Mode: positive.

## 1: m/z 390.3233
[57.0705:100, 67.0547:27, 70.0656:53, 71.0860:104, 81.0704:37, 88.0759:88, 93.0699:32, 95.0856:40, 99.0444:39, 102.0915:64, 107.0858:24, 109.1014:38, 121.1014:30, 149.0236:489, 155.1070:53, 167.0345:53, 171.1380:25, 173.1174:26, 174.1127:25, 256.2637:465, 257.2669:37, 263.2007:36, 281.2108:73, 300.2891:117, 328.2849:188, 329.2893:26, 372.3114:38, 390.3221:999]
Tentative composition C21H44NO5+. Retention time: 274 s.
Annotated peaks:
57.0705: C4H9+
67.0547: C5H7+
70.0656: C4H8N+
71.0860: C5H11+
81.0704: C6H9+
88.0759: C4H10NO+
93.0699: C7H9+
95.0856: C7H11+
99.0444: C5H7O2+
102.0915: C5H12NO+
107.0858: C8H11+
109.1014: C8H13+
121.1014: C9H13+
155.1070: C9H15O2+
171.1380: C10H19O2+
173.1174: C9H17O3+
174.1127: C8H16NO3+
256.2637: C16H34NO+
300.2891: C18H38NO2+ (C3H6O3 lost)
328.2849: C19H38NO3+ (C2H6O2 lost)
372.3114: C21H42NO4+ (H2O lost)
390.3221: C21H44NO5+ precursor

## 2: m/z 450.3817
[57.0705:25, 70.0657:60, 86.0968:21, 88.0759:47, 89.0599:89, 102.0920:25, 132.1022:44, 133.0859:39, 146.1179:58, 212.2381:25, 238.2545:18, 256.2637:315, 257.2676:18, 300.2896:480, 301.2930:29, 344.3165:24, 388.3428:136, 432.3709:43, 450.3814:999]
Tentative composition C24H52NO6+. This scan alone may not settle the call. Retention time: 273 s.
Annotated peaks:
57.0705: C4H9+
70.0657: C4H8N+
86.0968: C5H12N+
88.0759: C4H10NO+
102.0920: C5H12NO+
132.1022: C6H14NO2+
146.1179: C7H16NO2+
212.2381: C14H30N+
256.2637: C16H34NO+
300.2896: C18H38NO2+
344.3165: C20H42NO3+
388.3428: C22H46NO4+ (C2H6O2 lost)
432.3709: C24H50NO5+ (H2O lost)
450.3814: C24H52NO6+ precursor
Structure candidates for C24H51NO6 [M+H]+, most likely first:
10% CCCCCCCCCCCCN(CCOCCOCCO)CCOCCOCCO
10% CCCCCCCCCCCCN(CCOCCO)CCOCCOCCOCCO (in silico)
80% other

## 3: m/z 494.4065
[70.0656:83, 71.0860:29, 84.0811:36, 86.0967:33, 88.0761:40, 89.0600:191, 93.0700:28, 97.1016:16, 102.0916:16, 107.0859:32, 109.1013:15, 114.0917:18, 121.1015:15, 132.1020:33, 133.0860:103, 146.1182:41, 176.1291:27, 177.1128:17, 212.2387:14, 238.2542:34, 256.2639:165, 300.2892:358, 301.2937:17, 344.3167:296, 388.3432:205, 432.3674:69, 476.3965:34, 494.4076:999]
Tentative composition C26H56NO7+. This scan alone may not settle the call. Retention time: 274 s.
Annotated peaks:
70.0656: C4H8N+
71.0860: C5H11+
84.0811: C5H10N+
86.0967: C5H12N+
88.0761: C4H10NO+
93.0700: C7H9+
97.1016: C7H13+
102.0916: C5H12NO+
107.0859: C8H11+
109.1013: C8H13+
114.0917: C6H12NO+
121.1015: C9H13+
132.1020: C6H14NO2+
146.1182: C7H16NO2+
176.1291: C8H18NO3+
238.2542: C16H32N+
256.2639: C16H34NO+
300.2892: C18H38NO2+
344.3167: C20H42NO3+
388.3432: C22H46NO4+
432.3674: C24H50NO5+ (C2H6O2 lost)
476.3965: C26H54NO6+ (H2O lost)
494.4076: C26H56NO7+ precursor

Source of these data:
Organism: Homo sapiens
MS platform: Q Exactive
Clinical group: healthy
Material: nasal cavity
Method: C18 positive ESI, Q Exactive
Extract: ethanol-water (9:1)
Title: Amerindians UrbanizationGradient
